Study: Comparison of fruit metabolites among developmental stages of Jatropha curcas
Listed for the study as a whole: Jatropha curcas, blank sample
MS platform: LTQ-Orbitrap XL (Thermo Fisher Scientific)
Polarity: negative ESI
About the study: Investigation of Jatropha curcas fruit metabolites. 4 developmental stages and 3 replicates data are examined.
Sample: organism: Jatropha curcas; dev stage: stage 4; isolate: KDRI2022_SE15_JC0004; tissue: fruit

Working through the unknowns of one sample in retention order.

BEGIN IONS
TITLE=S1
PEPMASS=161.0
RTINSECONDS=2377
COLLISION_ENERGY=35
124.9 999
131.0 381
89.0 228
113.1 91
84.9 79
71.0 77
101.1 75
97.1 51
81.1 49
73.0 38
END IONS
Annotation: Tentative composition C6H3Cl2O-. A better scan would help confirm this.

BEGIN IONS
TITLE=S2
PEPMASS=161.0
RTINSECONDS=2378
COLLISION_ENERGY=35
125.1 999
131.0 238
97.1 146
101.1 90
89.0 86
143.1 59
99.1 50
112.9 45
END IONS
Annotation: Tentative composition C6H3Cl2O-. A better scan would help confirm this.

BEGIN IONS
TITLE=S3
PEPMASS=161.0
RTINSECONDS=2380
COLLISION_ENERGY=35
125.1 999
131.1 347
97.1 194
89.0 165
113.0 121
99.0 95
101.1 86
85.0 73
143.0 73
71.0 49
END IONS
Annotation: Tentative composition C6H3Cl2O-. A better scan would help confirm this.

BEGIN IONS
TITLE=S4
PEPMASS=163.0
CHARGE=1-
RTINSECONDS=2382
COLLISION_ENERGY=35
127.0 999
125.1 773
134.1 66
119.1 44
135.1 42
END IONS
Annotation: Tentative composition C6H3Cl2O-. The selected precursor is its M+2 isotope peak.

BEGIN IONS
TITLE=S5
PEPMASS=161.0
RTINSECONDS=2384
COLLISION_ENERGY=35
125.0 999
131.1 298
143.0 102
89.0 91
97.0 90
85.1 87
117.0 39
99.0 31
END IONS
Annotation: Tentative composition C6H3Cl2O-. A better scan would help confirm this.

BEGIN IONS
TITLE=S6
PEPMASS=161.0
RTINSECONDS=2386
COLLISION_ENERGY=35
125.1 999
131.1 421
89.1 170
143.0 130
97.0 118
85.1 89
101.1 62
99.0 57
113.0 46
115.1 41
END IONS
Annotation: Tentative composition C6H3Cl2O-. A better scan would help confirm this.

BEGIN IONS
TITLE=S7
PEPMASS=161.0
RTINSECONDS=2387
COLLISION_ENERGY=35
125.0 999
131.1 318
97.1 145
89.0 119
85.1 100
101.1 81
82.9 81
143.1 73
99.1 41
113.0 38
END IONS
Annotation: Tentative composition C6H3Cl2O-. A better scan would help confirm this.

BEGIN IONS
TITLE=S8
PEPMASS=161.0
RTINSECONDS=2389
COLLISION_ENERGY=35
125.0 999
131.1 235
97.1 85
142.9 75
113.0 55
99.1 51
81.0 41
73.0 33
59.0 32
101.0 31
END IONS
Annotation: Tentative composition C6H3Cl2O-. A better scan would help confirm this.

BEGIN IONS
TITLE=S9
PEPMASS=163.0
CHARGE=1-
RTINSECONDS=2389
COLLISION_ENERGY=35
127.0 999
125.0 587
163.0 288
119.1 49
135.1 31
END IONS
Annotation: Tentative composition C6H3Cl2O-. The selected precursor is its M+2 isotope peak.

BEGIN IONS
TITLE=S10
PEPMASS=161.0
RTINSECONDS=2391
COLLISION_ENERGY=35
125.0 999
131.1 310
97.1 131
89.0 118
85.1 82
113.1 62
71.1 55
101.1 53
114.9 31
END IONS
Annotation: Tentative composition C6H3Cl2O-. A better scan would help confirm this.

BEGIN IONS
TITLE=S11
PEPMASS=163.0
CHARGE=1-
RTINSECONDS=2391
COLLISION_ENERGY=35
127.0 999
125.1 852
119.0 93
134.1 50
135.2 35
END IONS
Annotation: Tentative composition C6H3Cl2O-. The selected precursor is its M+2 isotope peak.

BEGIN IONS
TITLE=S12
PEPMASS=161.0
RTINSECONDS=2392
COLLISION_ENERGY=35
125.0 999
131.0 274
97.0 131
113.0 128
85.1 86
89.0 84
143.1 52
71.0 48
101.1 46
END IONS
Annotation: Tentative composition C6H3Cl2O-. A better scan would help confirm this.

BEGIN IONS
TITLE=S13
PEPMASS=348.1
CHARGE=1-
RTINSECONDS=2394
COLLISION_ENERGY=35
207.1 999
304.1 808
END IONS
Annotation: [M-H]- of C16H19N3O4S; a weak lead is Ampicillin, CC1(C)SC2C(NC(=O)C(N)c3ccccc3)C(=O)N2C1C(=O)O or something close to it. A better scan would help confirm this.
Ranked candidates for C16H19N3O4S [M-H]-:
- Ampicillin, CC1(C)SC2C(NC(=O)C(N)c3ccccc3)C(=O)N2C1C(=O)O, p=0.56
- CC1(C)SC2CN(NC(=O)Cc3ccccc3)C(=O)N2C1C(=O)O, p=0.06
- Penicillin T, CC1(C)SC2C(NC(=O)Cc3ccc(N)cc3)C(=O)N2C1C(=O)O, p=0.06
- cephradine, CC1=C(C(=O)O)N2C(=O)C(NC(=O)C(N)C3=CCC=CC3)C2SC1, p=0.04
- other, p=0.28

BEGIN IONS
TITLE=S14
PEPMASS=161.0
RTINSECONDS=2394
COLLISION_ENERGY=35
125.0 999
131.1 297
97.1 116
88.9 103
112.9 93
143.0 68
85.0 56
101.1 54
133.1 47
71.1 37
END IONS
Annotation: Tentative composition C6H3Cl2O-. A better scan would help confirm this.

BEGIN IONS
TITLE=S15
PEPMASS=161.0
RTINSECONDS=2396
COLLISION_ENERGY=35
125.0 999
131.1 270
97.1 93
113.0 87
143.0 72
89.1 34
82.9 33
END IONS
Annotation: Tentative composition C6H3Cl2O-. A better scan would help confirm this.

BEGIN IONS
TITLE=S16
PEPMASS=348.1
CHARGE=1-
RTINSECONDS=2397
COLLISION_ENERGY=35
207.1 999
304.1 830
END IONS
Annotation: [M-H]- of C16H19N3O4S; a weak lead is Ampicillin, CC1(C)SC2C(NC(=O)C(N)c3ccccc3)C(=O)N2C1C(=O)O or something close to it.
Ranked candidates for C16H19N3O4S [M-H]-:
- Ampicillin, CC1(C)SC2C(NC(=O)C(N)c3ccccc3)C(=O)N2C1C(=O)O, p=0.60
- CC1(C)SC2CN(NC(=O)Cc3ccccc3)C(=O)N2C1C(=O)O, p=0.07
- Penicillin T, CC1(C)SC2C(NC(=O)Cc3ccc(N)cc3)C(=O)N2C1C(=O)O, p=0.07
- cephradine, CC1=C(C(=O)O)N2C(=O)C(NC(=O)C(N)C3=CCC=CC3)C2SC1, p=0.05
- other, p=0.21

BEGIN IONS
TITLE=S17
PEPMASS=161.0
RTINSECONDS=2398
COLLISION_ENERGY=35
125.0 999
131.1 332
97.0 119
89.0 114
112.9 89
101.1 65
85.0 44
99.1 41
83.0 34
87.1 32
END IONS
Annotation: Tentative composition C6H3Cl2O-. A better scan would help confirm this.

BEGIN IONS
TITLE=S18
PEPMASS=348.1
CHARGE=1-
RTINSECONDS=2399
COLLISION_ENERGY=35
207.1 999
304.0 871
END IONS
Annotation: [M-H]- of C16H19N3O4S; a weak lead is Ampicillin, CC1(C)SC2C(NC(=O)C(N)c3ccccc3)C(=O)N2C1C(=O)O or something close to it. A better scan would help confirm this.
Ranked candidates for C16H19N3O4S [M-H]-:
- Ampicillin, CC1(C)SC2C(NC(=O)C(N)c3ccccc3)C(=O)N2C1C(=O)O, p=0.56
- CC1(C)SC2CN(NC(=O)Cc3ccccc3)C(=O)N2C1C(=O)O, p=0.06
- Penicillin T, CC1(C)SC2C(NC(=O)Cc3ccc(N)cc3)C(=O)N2C1C(=O)O, p=0.06
- cephradine, CC1=C(C(=O)O)N2C(=O)C(NC(=O)C(N)C3=CCC=CC3)C2SC1, p=0.04
- other, p=0.28

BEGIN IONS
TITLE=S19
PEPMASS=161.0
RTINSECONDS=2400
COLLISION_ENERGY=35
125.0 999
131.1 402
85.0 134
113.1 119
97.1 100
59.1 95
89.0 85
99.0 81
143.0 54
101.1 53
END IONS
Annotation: Tentative composition C6H3Cl2O-. A better scan would help confirm this.

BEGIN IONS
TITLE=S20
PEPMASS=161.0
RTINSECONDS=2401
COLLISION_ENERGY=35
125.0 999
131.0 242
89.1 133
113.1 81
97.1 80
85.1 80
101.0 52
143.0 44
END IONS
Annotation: Tentative composition C6H3Cl2O-. A better scan would help confirm this.

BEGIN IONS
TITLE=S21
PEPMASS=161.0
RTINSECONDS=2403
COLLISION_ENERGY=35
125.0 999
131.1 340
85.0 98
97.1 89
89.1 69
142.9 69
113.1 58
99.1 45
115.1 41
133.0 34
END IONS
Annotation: Tentative composition C6H3Cl2O-. A better scan would help confirm this.

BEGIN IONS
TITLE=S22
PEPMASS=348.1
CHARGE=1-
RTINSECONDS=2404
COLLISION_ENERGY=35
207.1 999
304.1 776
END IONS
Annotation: [M-H]- of C16H19N3O4S; a weak lead is Ampicillin, CC1(C)SC2C(NC(=O)C(N)c3ccccc3)C(=O)N2C1C(=O)O or something close to it. A better scan would help confirm this.
Ranked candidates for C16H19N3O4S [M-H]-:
- Ampicillin, CC1(C)SC2C(NC(=O)C(N)c3ccccc3)C(=O)N2C1C(=O)O, p=0.56
- CC1(C)SC2CN(NC(=O)Cc3ccccc3)C(=O)N2C1C(=O)O, p=0.06
- Penicillin T, CC1(C)SC2C(NC(=O)Cc3ccc(N)cc3)C(=O)N2C1C(=O)O, p=0.06
- cephradine, CC1=C(C(=O)O)N2C(=O)C(NC(=O)C(N)C3=CCC=CC3)C2SC1, p=0.04
- other, p=0.28

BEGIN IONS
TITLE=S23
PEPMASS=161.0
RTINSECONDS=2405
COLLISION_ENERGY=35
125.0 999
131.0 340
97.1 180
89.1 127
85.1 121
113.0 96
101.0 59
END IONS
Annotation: Tentative composition C6H3Cl2O-. A better scan would help confirm this.

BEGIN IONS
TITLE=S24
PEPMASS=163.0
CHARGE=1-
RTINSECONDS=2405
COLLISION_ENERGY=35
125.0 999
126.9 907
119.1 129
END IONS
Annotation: Reads as inorganic or metal-containing ion.

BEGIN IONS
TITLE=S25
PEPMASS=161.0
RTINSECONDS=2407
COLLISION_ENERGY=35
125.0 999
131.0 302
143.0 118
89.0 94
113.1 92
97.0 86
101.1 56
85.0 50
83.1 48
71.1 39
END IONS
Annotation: Tentative composition C6H3Cl2O-. A better scan would help confirm this.

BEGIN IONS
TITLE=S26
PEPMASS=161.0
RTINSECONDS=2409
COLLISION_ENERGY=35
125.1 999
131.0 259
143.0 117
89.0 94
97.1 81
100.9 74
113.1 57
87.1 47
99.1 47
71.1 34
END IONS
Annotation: Tentative composition C6H3Cl2O-. A better scan would help confirm this.

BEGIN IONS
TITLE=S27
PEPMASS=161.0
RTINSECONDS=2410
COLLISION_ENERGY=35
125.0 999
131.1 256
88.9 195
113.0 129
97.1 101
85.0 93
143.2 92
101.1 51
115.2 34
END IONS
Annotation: Tentative composition C6H3Cl2O-. Possibly formed in the source.

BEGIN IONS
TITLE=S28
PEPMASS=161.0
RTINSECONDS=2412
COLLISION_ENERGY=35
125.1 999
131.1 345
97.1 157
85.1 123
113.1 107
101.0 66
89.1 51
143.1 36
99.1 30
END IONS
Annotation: The ion is C6H3Cl2O-. Possibly formed in the source.

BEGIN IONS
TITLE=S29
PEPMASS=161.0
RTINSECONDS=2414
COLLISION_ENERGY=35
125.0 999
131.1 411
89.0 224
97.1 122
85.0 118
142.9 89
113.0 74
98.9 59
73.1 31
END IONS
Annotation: Tentative composition C6H3Cl2O-. Possibly formed in the source.

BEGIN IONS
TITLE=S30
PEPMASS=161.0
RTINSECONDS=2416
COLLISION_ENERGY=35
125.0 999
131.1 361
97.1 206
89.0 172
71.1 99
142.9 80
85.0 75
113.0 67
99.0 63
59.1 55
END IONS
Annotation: The ion is C6H3Cl2O-. Possibly formed in the source.

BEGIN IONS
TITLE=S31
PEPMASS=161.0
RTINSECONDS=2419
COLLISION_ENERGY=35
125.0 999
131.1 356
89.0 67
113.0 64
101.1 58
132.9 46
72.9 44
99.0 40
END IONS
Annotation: Tentative composition C6H3Cl2O-. Possibly formed in the source.

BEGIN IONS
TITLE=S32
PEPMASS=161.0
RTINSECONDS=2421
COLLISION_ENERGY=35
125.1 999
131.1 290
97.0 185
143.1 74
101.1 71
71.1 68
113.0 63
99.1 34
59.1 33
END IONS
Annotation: Tentative composition C6H3Cl2O-. Possibly formed in the source.

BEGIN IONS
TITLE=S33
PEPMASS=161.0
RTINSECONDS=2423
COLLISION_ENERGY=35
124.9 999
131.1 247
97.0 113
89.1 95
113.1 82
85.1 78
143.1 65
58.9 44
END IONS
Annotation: Tentative composition C6H3Cl2O-. Possibly formed in the source.

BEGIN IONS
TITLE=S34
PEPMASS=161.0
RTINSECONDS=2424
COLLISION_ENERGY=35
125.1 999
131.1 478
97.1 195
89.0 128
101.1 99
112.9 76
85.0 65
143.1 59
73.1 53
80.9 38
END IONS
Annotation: The ion is C6H3Cl2O-. Possibly formed in the source.
